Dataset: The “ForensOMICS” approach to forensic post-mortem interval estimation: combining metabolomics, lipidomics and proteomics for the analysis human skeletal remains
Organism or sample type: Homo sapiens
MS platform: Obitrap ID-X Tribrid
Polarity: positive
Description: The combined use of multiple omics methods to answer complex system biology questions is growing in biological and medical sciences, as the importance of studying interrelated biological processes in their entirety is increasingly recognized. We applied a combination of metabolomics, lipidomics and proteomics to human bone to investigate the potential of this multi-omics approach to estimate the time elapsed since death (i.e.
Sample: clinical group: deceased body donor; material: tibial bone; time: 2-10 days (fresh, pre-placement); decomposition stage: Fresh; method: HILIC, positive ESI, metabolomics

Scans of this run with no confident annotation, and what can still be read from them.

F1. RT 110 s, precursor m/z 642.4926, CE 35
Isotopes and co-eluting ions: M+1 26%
79.054 100 C6H7+
81.069 512 C6H9+
83.085 96 C6H11+
89.059 330
93.069 146 C7H9+
95.085 450 C7H11+
97.101 110 C7H13+
107.085 115 C8H11+
109.101 226 C8H13+
121.101 180 C9H13+
123.116 114 C9H15+
133.085 154
137.132 96 C10H17+
189.112 128 C9H17O4+
195.137 97 C12H19O2+
277.215 394 C18H29O2+
279.231 999 C18H31O2+
295.226 179 C18H31O3+
Interpretation: Tentative composition C36H68NO8+. This scan alone may not settle the call.

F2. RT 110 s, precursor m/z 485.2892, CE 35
73.028 60 C3H5O2+
77.078 41
83.085 38
85.101 48 C6H13+
89.059 292
90.063 42
91.054 178 C7H7+
94.981 39
105.069 55 C8H9+
133.085 201
133.101 999 C10H13+
149.096 105 C10H13O+
149.919 38
177.112 46
309.943 39
387.653 38
468.359 47
478.962 42
Interpretation: Tentatively CCCc1ccc(C2OC(C(O)CO)C3OC(c4ccc(CCC)cc4)OC(CCC)C3O2)cc1 (C29H40O6, [M+H]+). Likely class: Benzene and substituted derivatives. The spectrum may be mixed.
Possible structures for C29H40O6 [M+H]+ (probability): CCCc1ccc(C2OC(C(O)CO)C3OC(c4ccc(CCC)cc4)OC(CCC)C3O2)cc1, p=0.64; other, p=0.36

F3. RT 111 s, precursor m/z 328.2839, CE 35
62.060 983 C2H8NO+
67.054 332 C5H7+
69.070 417 C5H9+
71.085 301 C5H11+
75.026 306
81.069 465 C6H9+
83.085 387 C6H11+
93.036 628
95.085 525 C7H11+
97.101 319 C7H13+
98.984 525
117.073 262
121.101 347 C9H13+
135.116 244 C10H15+
247.241 352 C18H31+ (loss of CH7NO3)
265.251 688 C18H33O+ (loss of CH5NO2)
282.279 999 C18H36NO+ (loss of CH2O2)
283.263 339
Interpretation: C19H38NO3+; most likely C19H37NO3 as [M+H]+. No structure assigned.

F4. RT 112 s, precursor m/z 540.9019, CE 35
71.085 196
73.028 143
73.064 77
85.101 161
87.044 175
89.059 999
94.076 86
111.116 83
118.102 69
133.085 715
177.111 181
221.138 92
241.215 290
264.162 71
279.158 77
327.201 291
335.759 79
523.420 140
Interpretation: Reads as multiply charged ion. Another ion of the same compound would help confirm this. The spectrum may be mixed.

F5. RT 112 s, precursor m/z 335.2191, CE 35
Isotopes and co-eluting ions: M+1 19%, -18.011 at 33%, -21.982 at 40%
67.054 309 C5H7+
69.069 327 C5H9+
71.085 612 C5H11+
79.054 441 C6H7+
81.033 382 C5H5O+
81.069 654 C6H9+
91.054 450 C7H7+
93.069 523 C7H9+
95.049 513 C6H7O+
95.085 503 C7H11+
97.064 297 C6H9O+
105.069 287 C8H9+
117.069 387 C9H9+
119.086 388 C9H11+
141.127 590 C9H17O+
151.111 443 C10H15O+
301.216 506
319.226 999
Interpretation: C18H32NaO4+; most likely C18H32O4 as [M+Na]+. No structure assigned. Another ion of the same compound would help confirm this.

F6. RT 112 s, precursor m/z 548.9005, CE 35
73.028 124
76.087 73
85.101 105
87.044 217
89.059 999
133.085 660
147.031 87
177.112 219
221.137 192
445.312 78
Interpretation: No confident match or formula. The spectrum may be mixed.

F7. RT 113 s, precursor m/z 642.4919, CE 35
79.054 186 C6H7+
81.069 314 C6H9+
83.902 184
89.059 411
95.049 182 C6H7O+
95.085 308 C7H11+
97.101 195 C7H13+
125.095 241 C8H13O+
133.085 224
155.105 195 C9H15O2+
177.111 164
189.112 200
255.230 210 C16H31O2+
267.223 166
277.215 999 C18H29O2+
279.231 623 C18H31O2+
295.226 647 C18H31O3+
502.087 165
Interpretation: Tentative composition C36H68NO8+.

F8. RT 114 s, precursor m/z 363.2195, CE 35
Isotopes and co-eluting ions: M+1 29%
69.069 53 C5H9+
71.085 346 C5H11+
73.028 777 C3H5O2+
73.030 103
79.054 59 C6H7+
81.070 67 C6H9+
83.085 60 C6H11+
85.101 245 C6H13+
89.059 128
91.054 69 C7H7+
95.085 58 C7H11+
105.000 999 C3H5O2S+
105.069 61 C8H9+
107.085 84 C8H11+
133.101 65 C10H13+
177.021 212 C6H9O4S+
267.227 52
309.220 66
Interpretation: Tentative composition C18H35O5S+. This scan alone may not settle the call.
Possible structures for C18H34O5S [M+H]+ (probability): CCCCCCCCCCCCOC(=O)CCS(=O)CCC(=O)O (in silico), p=0.12; other, p=0.88

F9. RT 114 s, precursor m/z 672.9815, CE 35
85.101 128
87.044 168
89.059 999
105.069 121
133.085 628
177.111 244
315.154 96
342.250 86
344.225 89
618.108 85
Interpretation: Unassigned.

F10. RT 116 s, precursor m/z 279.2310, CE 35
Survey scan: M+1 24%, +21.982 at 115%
57.070 162 C4H9+
67.054 411 C5H7+
69.070 103 C5H9+
79.054 104 C6H7+
81.070 412 C6H9+
91.054 60 C7H7+
93.070 116 C7H9+
95.085 328 C7H11+
107.085 88 C8H11+
109.101 123 C8H13+
121.101 93 C9H13+
123.117 65 C9H15+
131.085 55 C10H11+
149.023 511
173.051 129
201.046 71
219.056 999
279.231 118 C18H31O2+ (precursor)
Interpretation: Ion formula C18H31O2+; adduct and structure open. Likely class: Fatty Acyls.

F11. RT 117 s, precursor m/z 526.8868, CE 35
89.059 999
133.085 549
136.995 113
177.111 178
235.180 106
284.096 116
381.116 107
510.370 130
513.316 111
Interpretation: Not annotated. The spectrum may be mixed.

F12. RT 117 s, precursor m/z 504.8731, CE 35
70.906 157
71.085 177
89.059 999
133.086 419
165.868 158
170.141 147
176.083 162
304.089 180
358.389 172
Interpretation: Unknown. The spectrum may be mixed.

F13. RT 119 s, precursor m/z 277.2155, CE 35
61.028 220 C2H5O2+
67.054 270 C5H7+
78.922 220
79.054 383 C6H7+
81.070 412 C6H9+
83.085 198 C6H11+
93.069 455 C7H9+
95.085 331 C7H11+
101.912 191
105.069 219 C8H9+
107.085 412 C8H11+
112.021 206
121.101 325 C9H13+
126.076 222
133.048 220
157.049 999
248.255 182
277.215 956 C18H29O2+ (precursor)
Interpretation: Ion formula C18H29O2+; adduct and structure open.

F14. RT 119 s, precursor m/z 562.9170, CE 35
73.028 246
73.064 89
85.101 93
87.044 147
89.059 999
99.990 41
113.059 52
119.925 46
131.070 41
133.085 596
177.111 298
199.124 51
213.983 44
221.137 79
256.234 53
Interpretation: Not annotated.

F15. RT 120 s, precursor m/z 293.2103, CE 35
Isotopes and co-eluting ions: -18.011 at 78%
67.054 541 C5H7+
79.054 427 C6H7+
81.070 480 C6H9+
91.054 547 C7H7+
93.069 540 C7H9+
95.049 502 C6H7O+
95.085 650 C7H11+
101.059 648 C5H9O2+
105.070 697 C8H9+
107.085 523 C8H11+
109.064 417 C7H9O+
109.101 510 C8H13+
137.096 454 C9H13O+
151.111 999 C10H15O+
177.127 338 C12H17O+
275.200 688 C18H27O2+ (loss of H2O)
282.230 307
293.211 918 C18H29O3+ (precursor)
Interpretation: Ion formula C18H29O3+; adduct and structure open. This scan alone may not settle the call.

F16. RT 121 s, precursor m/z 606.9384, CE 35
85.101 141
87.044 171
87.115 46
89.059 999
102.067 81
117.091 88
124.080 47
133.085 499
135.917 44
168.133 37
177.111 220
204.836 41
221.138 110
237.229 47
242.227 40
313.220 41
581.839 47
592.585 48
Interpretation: No confident match or formula. The spectrum may be mixed.

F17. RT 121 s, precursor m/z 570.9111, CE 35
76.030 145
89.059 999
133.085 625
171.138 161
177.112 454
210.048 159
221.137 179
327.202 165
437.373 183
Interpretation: Unknown. The spectrum may be mixed.

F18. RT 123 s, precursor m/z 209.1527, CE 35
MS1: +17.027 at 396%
65.038 368 C5H5+
81.070 554 C6H9+
102.917 392
123.080 999 C8H11O+ (loss of C5H10O)
143.189 407
168.195 428
189.982 442
Interpretation: Tentative composition C13H21O2+.

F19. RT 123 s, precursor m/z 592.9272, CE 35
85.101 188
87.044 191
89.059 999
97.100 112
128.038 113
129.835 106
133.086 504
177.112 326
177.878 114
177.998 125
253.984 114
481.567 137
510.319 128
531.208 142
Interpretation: No annotation. The spectrum may be mixed.

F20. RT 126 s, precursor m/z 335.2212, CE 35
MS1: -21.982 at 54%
81.070 494 C6H9+
93.070 662 C7H9+
107.049 999 C7H7O+
108.870 454
129.018 513 C5H5O4+
152.907 524
191.142 934 C13H19O+
284.059 595
311.186 533
317.212 521
335.221 808 C20H31O4+ (precursor)
Interpretation: Ion formula C20H31O4+; adduct and structure open.
Possible structures (probability): PGI2, CCCCCC(O)C=CC1C(O)CC2OC(=CCCCC(=O)O)CC21 as [M+H-H2O]+, p=0.30; CCC1(COCc2ccc(COCC3(CC)COC3)cc2)COC1 as [M+H]+, p=0.03; other, p=0.67

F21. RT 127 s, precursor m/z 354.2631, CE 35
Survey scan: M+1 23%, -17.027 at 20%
67.054 339 C5H7+
69.070 193 C5H9+
76.039 999 C2H6NO2+
81.069 656 C6H9+
83.085 232 C6H11+
89.059 351
93.069 234 C7H9+
95.085 696 C7H11+
97.101 292 C7H13+
107.085 228 C8H11+
109.101 218 C8H13+
123.117 206 C9H15+
126.950 186
183.978 185
245.226 341 C18H29+
281.245 280
299.257 443 C18H35O3+ (loss of C2HNO)
338.266 200
Interpretation: Probably FA 18:2;O amide of glycine, C20H35NO4, as [M+H]+.

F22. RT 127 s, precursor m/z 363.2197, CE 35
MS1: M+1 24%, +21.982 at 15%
71.085 327 C5H11+
73.028 815 C3H5O2+
77.005 62 C2H5OS+
85.101 186 C6H13+
105.000 999 C3H5O2S+
123.011 24
177.021 188 C6H9O4S+
195.031 52 C6H11O5S+
363.217 31 C18H35O5S+ (precursor)
Interpretation: Tentative composition C18H35O5S+.
Possible structures for C18H34O5S [M+H]+ (probability): CCCCCCCCCCCCOC(=O)CCS(=O)CCC(=O)O (in silico), p=0.17; other, p=0.83

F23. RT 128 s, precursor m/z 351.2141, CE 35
93.069 67 C7H9+
226.822 74
257.725 55
333.204 76 C20H29O4+ (loss of H2O)
351.214 999 C20H31O5+ (precursor)
Interpretation: Ion formula C20H31O5+; adduct and structure open. This scan alone may not settle the call.

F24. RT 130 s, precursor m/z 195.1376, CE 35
54.034 321
67.054 256 C5H7+
79.054 212 C6H7+
81.070 240 C6H9+
83.922 118
89.059 999
90.103 114
91.054 176 C7H7+
91.889 98
93.070 221 C7H9+
107.085 150 C8H11+ (loss of C4H8O2)
133.085 168
136.087 483
154.097 159
175.917 127
Interpretation: C12H19O2+; most likely C12H18O2 as [M+H]+. No structure assigned.

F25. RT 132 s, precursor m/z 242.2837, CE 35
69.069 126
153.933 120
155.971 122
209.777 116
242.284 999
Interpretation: Ion formula C16H36N+; adduct and structure open.
